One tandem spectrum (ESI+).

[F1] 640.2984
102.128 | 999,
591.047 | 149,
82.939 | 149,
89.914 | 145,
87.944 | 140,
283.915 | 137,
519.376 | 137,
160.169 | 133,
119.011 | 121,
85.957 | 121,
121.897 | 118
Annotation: Unassigned. The spectrum may be mixed. It comes off at 994 s. Energy setting: 21.

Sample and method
Source: Homo sapiens; human cytomegalovirus
Acquired on: Thermo Orbitrap Exploris 240
Preparation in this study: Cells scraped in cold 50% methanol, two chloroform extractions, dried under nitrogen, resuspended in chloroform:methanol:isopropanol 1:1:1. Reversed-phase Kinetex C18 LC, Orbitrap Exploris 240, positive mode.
Sample: method: positive mode, reversed phase C18; time: 72 hours post infection; treatment: HCMV infection with vehicle (water); strain: primary human foreskin fibroblasts (HFF); material: cultured primary fibroblast cells
Dataset: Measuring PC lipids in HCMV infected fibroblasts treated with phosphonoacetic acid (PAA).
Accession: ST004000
